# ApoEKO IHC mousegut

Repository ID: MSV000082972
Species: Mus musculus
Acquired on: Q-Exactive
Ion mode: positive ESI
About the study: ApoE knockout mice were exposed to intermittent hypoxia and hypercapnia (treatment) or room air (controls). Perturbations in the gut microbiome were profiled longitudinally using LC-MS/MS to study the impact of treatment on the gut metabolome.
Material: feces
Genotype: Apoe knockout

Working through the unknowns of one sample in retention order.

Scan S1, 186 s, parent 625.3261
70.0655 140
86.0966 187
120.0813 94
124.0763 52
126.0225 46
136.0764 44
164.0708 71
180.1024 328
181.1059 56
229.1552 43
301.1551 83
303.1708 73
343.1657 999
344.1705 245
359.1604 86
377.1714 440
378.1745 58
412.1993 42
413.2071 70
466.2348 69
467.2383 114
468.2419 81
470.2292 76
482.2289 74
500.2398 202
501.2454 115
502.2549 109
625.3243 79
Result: Ion formula probably C33H45N4O8+. Estimated probability 0.65.
Peak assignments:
- 70.0655 = C4H8N+
- 86.0966 = C5H12N+
- 120.0813 = C8H10N+
- 124.0763 = C7H10NO+
- 136.0764 = C8H10NO+
- 164.0708 = C9H10NO2+
- 180.1024 = C10H14NO2+
- 229.1552 = C11H21N2O3+
- 301.1551 = C17H21N2O3+
- 303.1708 = C17H23N2O3+
- 343.1657 = C19H23N2O4+
- 359.1604 = C19H23N2O5+
- 377.1714 = C19H25N2O6+
- 412.1993 = C20H30NO8+
- 413.2071 = C23H29N2O5+
- 466.2348 = C26H32N3O5+
- 467.2383 = C23H35N2O8+
- 470.2292 = C25H32N3O6+
- 482.2289 = C26H32N3O6+
- 500.2398 = C26H34N3O7+
- 502.2549 = C26H36N3O7+
- 625.3243 = precursor

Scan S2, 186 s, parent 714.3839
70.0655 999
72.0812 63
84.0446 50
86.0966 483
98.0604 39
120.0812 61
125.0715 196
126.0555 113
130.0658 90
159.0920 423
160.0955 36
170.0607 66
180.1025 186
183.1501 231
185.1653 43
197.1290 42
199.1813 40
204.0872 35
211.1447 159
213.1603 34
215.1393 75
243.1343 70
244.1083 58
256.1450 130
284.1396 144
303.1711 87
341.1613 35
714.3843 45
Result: By mass alone: 159.0920 C10H11N2+, 130.0658 C9H8N+, 126.0555 C6H8NO2+, 125.0715 C6H9N2O+, 120.0812 C8H10N+, 86.0966 C5H12N+, 84.0446 C4H6NO+, 72.0812 C4H10N+, 70.0655 C4H8N+. Possible markers: 159.0920 (tryptophan immonium), 86.0966 (leucine or isoleucine immonium), 70.0655 (proline immonium). No formula scored well. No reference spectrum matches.

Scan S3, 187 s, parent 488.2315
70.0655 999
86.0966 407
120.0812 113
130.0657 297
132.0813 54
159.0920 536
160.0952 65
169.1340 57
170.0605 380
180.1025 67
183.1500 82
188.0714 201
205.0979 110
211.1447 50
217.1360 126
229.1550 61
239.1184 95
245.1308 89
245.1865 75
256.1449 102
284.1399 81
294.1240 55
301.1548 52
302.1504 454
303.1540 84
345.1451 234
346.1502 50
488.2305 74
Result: [M+H]+ of C27H29N5O4; probably NC(Cc1c[nH]c2ccccc12)C(=O)N1CCCC1C(=O)NC(Cc1c[nH]c2ccccc12)C(=O)O or a near isomer. Estimated probability 0.73.
Structure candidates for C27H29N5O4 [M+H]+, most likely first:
- NC(Cc1c[nH]c2ccccc12)C(=O)N1CCCC1C(=O)NC(Cc1c[nH]c2ccccc12)C(=O)O: 73%
- something else: 27%
Peak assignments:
- 70.0655 = C4H8N+
- 86.0966 = C5H12N+
- 120.0812 = C8H10N+
- 130.0657 = C9H8N+
- 132.0813 = C9H10N+
- 159.0920 = C10H11N2+
- 169.1340 = C9H17N2O+
- 170.0605 = C11H8NO+
- 180.1025 = C10H14NO2+
- 183.1500 = C10H19N2O+
- 188.0714 = C11H10NO2+
- 205.0979 = C11H13N2O2+
- 211.1447 = C11H19N2O2+
- 229.1550 = C11H21N2O3+
- 239.1184 = C15H15N2O+
- 256.1449 = C15H18N3O+
- 284.1399 = C16H18N3O2+
- 294.1240 = C17H16N3O2+
- 301.1548 = C17H21N2O3+
- 302.1504 = C16H20N3O3+
- 345.1451 = C16H19N5O4+•
- 488.2305 = precursor

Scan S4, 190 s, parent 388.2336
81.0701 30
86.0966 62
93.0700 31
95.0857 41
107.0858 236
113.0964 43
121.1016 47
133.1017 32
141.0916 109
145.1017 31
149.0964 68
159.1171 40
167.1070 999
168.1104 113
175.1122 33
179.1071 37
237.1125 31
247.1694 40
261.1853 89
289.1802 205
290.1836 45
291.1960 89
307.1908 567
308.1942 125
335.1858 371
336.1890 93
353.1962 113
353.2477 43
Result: Ion C19H34NO7+, likely [M+NH4]+ of C19H30O7; structure open. Estimated probability 0.78.
Peak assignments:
- 95.0857 = C7H11+
- 107.0858 = C8H11+
- 113.0964 = C7H13O+
- 121.1016 = C9H13+
- 141.0916 = C8H13O2+
- 149.0964 = C10H13O+
- 167.1070 = C10H15O2+
- 247.1694 = C16H23O2+
- 261.1853 = C17H25O2+
- 289.1802 = C18H25O3+
- 291.1960 = C18H27O3+
- 307.1908 = C18H27O4+
- 335.1858 = C19H27O5+
- 353.1962 = C19H29O6+

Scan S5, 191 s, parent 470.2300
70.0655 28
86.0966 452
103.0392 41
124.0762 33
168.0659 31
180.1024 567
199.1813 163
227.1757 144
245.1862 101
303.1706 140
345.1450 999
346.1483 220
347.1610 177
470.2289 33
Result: By mass alone: 86.0966 C5H12N+. Possible markers: 86.0966 (leucine or isoleucine immonium). Ranked ion formulas (unconfirmed): C20H37N3NaO6S+, score 0.13. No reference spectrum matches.

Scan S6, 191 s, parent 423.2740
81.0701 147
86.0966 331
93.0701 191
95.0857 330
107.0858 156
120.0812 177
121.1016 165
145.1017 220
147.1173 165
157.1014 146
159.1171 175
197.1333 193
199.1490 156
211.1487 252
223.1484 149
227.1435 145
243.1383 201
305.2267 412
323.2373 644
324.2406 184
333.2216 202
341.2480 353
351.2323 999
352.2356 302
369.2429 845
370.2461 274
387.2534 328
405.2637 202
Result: Losses from the precursor: H2O to 405.2637, 2 H2O to 387.2534, 3 H2O to 369.2429. By mass alone: 159.1171 C12H15+, 157.1014 C12H13+, 147.1173 C11H15+, 145.1017 C11H13+, 121.1016 C9H13+, 120.0812 C8H10N+, 107.0858 C8H11+, 95.0857 C7H11+, 93.0701 C7H9+, 86.0966 C5H12N+, 81.0701 C6H9+. Possible markers: 120.0812 (phenylalanine immonium), 86.0966 (leucine or isoleucine immonium). No formula scored well. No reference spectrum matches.

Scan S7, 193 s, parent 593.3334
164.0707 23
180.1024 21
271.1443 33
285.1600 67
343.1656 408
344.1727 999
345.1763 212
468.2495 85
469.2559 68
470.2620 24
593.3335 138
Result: Ion C33H45N4O6+, likely [M+H]+ of C33H44N4O6; structure open. Likely class: Tetrapyrroles and derivatives. Estimated probability 0.74.
Structure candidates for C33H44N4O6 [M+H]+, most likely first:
- CCC1=C(C)C(Cc2[nH]c(C=C3N=C(CC4NC(=O)C(C)C4CC)C(C)=C3CCC(=O)O)c(CCC(=O)O)c2C)NC1=O (in silico): 16%
- something else: 84%
Peak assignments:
- 285.1600 = C17H21N2O2+
- 343.1656 = C19H23N2O4+
- 344.1727 = C19H24N2O4+•
- 468.2495 = C26H34N3O5+
- 593.3335 = precursor

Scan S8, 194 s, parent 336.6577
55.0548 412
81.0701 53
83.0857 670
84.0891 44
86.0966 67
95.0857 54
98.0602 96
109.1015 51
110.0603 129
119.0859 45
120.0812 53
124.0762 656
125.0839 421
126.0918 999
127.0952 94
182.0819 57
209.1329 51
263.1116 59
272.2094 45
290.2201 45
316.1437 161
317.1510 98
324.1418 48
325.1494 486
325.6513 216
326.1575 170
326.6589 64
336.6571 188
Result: By mass alone: 126.0918 C7H12NO+, 124.0762 C7H10NO+, 120.0812 C8H10N+, 110.0603 C6H8NO+, 109.1015 C8H13+, 98.0602 C5H8NO+, 95.0857 C7H11+, 86.0966 C5H12N+, 83.0857 C6H11+, 81.0701 C6H9+, 55.0548 C4H7+. No formula scored well. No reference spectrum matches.

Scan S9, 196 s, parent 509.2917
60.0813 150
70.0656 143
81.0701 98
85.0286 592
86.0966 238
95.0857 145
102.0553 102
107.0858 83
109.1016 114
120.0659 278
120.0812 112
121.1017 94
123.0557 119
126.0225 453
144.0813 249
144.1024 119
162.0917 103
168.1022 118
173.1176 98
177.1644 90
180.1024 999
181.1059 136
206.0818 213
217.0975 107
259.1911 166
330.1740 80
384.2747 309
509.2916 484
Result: Ion C23H45N2O8S+, likely [M+H]+ of C23H44N2O8S; structure open. Likely class: Fatty Acyls. Estimated probability 0.89.
Structure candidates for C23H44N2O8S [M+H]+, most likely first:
- C[N+](C)(C)CC(CC(=O)[O-])OC(=O)CCCCCCCCCCCCC(=O)NCCS(=O)(=O)O (in silico): 21%
- something else: 79%
Peak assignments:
- 60.0813 = C3H10N+
- 70.0656 = C4H8N+
- 81.0701 = C6H9+
- 85.0286 = C4H5O2+
- 86.0966 = C5H12N+
- 95.0857 = C7H11+
- 102.0553 = C4H8NO2+
- 107.0858 = C8H11+
- 109.1016 = C8H13+
- 120.0659 = C4H10NO3+
- 120.0812 = C8H10N+
- 121.1017 = C9H13+
- 123.0557 = C6H7N2O+
- 126.0225 = C2H8NO3S+
- 144.0813 = C10H10N+
- 144.1024 = C7H14NO2+
- 162.0917 = C10H12NO+
- 168.1022 = C9H14NO2+
- 173.1176 = C9H17O3+
- 177.1644 = C13H21+
- 180.1024 = C10H14NO2+
- 206.0818 = C11H12NO3+
- 217.0975 = C12H13N2O2+
- 259.1911 = C14H27O4+
- 330.1740 = C16H28NO4S+
- 384.2747 = C21H38NO5+
- 509.2916 = precursor

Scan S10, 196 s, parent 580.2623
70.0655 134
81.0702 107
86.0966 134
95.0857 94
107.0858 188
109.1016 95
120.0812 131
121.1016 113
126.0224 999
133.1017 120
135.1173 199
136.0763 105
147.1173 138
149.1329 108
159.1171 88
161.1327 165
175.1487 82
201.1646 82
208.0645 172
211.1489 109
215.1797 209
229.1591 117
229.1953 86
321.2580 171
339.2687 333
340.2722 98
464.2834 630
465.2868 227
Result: Tentatively taurodeoxycholic acid 3-sulfate, CC(CCC(=O)NCCS(=O)(=O)O)C1CCC2C3CCC4CC(OS(=O)(=O)O)CCC4(C)C3CC(O)C12C (C26H45NO9S2, [M+H]+). Likely class: Steroids and steroid derivatives. Estimated probability 0.55.
Structure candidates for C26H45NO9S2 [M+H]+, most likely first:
- taurodeoxycholic acid 3-sulfate, CC(CCC(=O)NCCS(=O)(=O)O)C1CCC2C3CCC4CC(OS(=O)(=O)O)CCC4(C)C3CC(O)C12C: 55%
- Taurochenodeoxycholic acid 7-sulfate, CC(CCC(=O)NCCS(=O)(=O)O)C1CCC2C3C(OS(=O)(=O)O)CC4CC(O)CCC4(C)C3CCC12C: 4%
- something else: 41%
Peak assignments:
- 70.0655 = C4H8N+
- 81.0702 = C6H9+
- 86.0966 = C5H12N+
- 95.0857 = C7H11+
- 107.0858 = C8H11+
- 109.1016 = C8H13+
- 120.0812 = C8H10N+
- 121.1016 = C9H13+
- 126.0224 = C2H8NO3S+
- 133.1017 = C10H13+
- 135.1173 = C10H15+
- 136.0763 = C8H10NO+
- 147.1173 = C11H15+
- 149.1329 = C11H17+
- 159.1171 = C12H15+
- 161.1327 = C12H17+
- 175.1487 = C13H19+
- 201.1646 = C15H21+
- 208.0645 = C7H14NO4S+
- 211.1489 = C16H19+
- 215.1797 = C16H23+
- 229.1591 = C16H21O+
- 229.1953 = C17H25+
- 321.2580 = C24H33+
- 339.2687 = C24H35O+

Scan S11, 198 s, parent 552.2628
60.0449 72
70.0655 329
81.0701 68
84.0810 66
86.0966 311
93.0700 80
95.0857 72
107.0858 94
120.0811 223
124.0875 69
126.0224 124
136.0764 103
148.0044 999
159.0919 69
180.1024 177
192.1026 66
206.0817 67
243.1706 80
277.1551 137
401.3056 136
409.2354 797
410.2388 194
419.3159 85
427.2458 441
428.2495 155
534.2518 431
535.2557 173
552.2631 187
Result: Ion formula probably C26H43NNaO8S+. This ion alone may not settle the call. Estimated probability 0.57.
Peak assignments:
- 60.0449 = C2H6NO+
- 70.0655 = C4H8N+
- 81.0701 = C6H9+
- 84.0810 = C5H10N+
- 86.0966 = C5H12N+
- 93.0700 = C7H9+
- 95.0857 = C7H11+
- 107.0858 = C8H11+
- 120.0811 = C8H10N+
- 126.0224 = C2H8NO3S+
- 136.0764 = C8H10NO+
- 148.0044 = C2H7NNaO3S+
- 180.1024 = C10H14NO2+
- 192.1026 = C11H14NO2+
- 206.0817 = C11H12NO3+
- 427.2458 = C24H36NaO5+
- 534.2518 = C26H41NNaO7S+
- 552.2631 = precursor

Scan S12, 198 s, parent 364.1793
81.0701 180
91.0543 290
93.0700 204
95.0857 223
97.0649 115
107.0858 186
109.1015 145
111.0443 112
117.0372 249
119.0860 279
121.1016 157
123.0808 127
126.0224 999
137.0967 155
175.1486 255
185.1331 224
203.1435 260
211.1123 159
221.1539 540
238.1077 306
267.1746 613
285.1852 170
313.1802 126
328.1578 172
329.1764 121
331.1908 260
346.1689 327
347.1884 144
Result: A weak lead: FA 14:2;O2 amide of taurine, C16H29NO6S, [M+H]+. Estimated probability 0.66.
Peak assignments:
- 81.0701 = C6H9+
- 91.0543 = C7H7+
- 93.0700 = C7H9+
- 95.0857 = C7H11+
- 97.0649 = C6H9O+
- 107.0858 = C8H11+
- 109.1015 = C8H13+
- 111.0443 = C6H7O2+
- 117.0372 = C5H9OS+
- 119.0860 = C9H11+
- 121.1016 = C9H13+
- 123.0808 = C8H11O+
- 126.0224 = C2H8NO3S+
- 137.0967 = C9H13O+
- 175.1486 = C13H19+
- 185.1331 = C14H17+
- 203.1435 = C14H19O+
- 211.1123 = C15H15O+
- 221.1539 = C14H21O2+
- 328.1578 = C16H26NO4S+
- 346.1689 = C16H28NO5S+

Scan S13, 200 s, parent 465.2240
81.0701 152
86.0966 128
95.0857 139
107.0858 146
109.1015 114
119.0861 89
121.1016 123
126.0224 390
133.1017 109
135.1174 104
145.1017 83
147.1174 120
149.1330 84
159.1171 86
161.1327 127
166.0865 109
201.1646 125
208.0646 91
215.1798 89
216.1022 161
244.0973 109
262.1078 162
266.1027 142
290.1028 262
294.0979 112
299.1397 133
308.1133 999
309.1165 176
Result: By mass alone: 161.1327 C12H17+, 159.1171 C12H15+, 149.1330 C11H17+, 147.1174 C11H15+, 145.1017 C11H13+, 135.1174 C10H15+, 133.1017 C10H13+, 121.1016 C9H13+, 119.0861 C9H11+, 109.1015 C8H13+, 107.0858 C8H11+, 95.0857 C7H11+, 86.0966 C5H12N+, 81.0701 C6H9+. No formula scored well. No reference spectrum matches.

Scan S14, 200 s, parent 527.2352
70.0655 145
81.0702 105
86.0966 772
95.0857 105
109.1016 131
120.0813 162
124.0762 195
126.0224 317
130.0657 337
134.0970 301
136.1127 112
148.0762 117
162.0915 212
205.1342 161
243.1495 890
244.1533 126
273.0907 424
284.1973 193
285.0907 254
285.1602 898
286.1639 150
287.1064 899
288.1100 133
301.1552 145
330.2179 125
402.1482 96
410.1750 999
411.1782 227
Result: By mass alone: 136.1127 C9H14N+, 134.0970 C9H12N+, 130.0657 C9H8N+, 124.0762 C7H10NO+, 120.0813 C8H10N+, 109.1016 C8H13+, 95.0857 C7H11+, 86.0966 C5H12N+, 81.0702 C6H9+, 70.0655 C4H8N+. Possible markers: 130.0657 (indole methylene), 120.0813 (phenylalanine immonium), 86.0966 (leucine or isoleucine immonium). No formula scored well. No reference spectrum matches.

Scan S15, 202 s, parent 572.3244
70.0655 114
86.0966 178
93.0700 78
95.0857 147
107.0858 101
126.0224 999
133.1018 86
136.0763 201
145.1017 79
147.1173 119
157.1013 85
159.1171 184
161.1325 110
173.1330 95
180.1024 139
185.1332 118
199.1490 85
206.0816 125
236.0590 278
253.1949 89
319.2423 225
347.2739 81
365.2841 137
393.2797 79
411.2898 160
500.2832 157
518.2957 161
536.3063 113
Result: Ion C29H50NO8S+, likely [M+H]+ of C29H49NO8S; structure open. Likely class: Steroids and steroid derivatives. Estimated probability 0.75.
Peak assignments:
- 70.0655 = C4H8N+
- 86.0966 = C5H12N+
- 93.0700 = C7H9+
- 95.0857 = C7H11+
- 107.0858 = C8H11+
- 126.0224 = C2H8NO3S+
- 133.1018 = C10H13+
- 136.0763 = C8H10NO+
- 145.1017 = C11H13+
- 147.1173 = C11H15+
- 157.1013 = C12H13+
- 159.1171 = C12H15+
- 161.1325 = C12H17+
- 173.1330 = C13H17+
- 180.1024 = C10H14NO2+
- 185.1332 = C14H17+
- 199.1490 = C15H19+
- 206.0816 = C11H12NO3+
- 236.0590 = C8H14NO5S+
- 253.1949 = C19H25+
- 347.2739 = C26H35+
- 365.2841 = C26H37O+
- 393.2797 = C27H37O2+
- 411.2898 = C27H39O3+
- 500.2832 = C29H42NO4S+
- 518.2957 = C29H44NO5S+
- 536.3063 = C29H46NO6S+

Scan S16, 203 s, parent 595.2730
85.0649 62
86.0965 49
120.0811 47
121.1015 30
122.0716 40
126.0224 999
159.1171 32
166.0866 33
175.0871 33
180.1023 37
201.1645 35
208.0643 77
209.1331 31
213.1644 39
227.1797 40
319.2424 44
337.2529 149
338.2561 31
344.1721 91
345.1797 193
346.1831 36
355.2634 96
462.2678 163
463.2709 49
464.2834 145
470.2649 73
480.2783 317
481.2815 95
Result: Ion formula probably C26H47N2O9S2+. This ion alone may not settle the call. Estimated probability 0.78.
Peak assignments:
- 85.0649 = C5H9O+
- 86.0965 = C5H12N+
- 120.0811 = C8H10N+
- 126.0224 = C2H8NO3S+
- 208.0643 = C7H14NO4S+
- 355.2634 = C24H35O2+

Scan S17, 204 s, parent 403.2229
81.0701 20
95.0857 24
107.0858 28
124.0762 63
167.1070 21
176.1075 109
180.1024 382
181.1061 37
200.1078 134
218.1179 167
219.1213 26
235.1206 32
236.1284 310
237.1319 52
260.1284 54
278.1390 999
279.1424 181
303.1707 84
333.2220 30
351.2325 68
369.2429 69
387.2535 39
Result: Ion C22H31N2O5+, likely [M+H]+ of C22H30N2O5; structure open. This ion alone may not settle the call. Estimated probability 0.77.
Peak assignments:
- 124.0762 = C7H10NO+
- 176.1075 = C11H14NO+
- 180.1024 = C10H14NO2+
- 200.1078 = C13H14NO+
- 218.1179 = C13H16NO2+
- 236.1284 = C13H18NO3+
- 260.1284 = C15H18NO3+
- 278.1390 = C15H20NO4+
- 303.1707 = C17H23N2O3+

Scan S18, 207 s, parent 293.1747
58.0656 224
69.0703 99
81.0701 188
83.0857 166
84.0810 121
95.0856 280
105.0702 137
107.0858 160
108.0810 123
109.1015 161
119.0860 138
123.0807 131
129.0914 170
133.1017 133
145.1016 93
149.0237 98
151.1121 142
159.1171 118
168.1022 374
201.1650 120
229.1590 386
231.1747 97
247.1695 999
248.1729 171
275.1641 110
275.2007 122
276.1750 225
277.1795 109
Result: Losses from the precursor: H2O to 275.1641, CH2O2 to 247.1695, CH2O2 + H2O to 229.1590. By mass alone: 159.1171 C12H15+, 151.1121 C10H15O+, 145.1016 C11H13+, 133.1017 C10H13+, 129.0914 C7H13O2+, 123.0807 C8H11O+, 119.0860 C9H11+, 109.1015 C8H13+, 108.0810 C7H10N+, 107.0858 C8H11+, 105.0702 C8H9+, 95.0856 C7H11+, 84.0810 C5H10N+, 83.0857 C6H11+, 81.0701 C6H9+, 69.0703 C5H9+, 58.0656 C3H8N+. No formula scored well. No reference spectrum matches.

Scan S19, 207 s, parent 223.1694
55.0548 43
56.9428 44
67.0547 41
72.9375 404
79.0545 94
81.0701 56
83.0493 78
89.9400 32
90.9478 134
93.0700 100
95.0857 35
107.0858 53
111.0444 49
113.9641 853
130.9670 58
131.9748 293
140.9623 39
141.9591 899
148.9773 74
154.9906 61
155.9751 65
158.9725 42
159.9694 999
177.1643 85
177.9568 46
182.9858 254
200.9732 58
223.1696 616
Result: Ion formula probably C14H23O2+. A better scan would help confirm this. Much of the strong signal is not assigned to this ion.
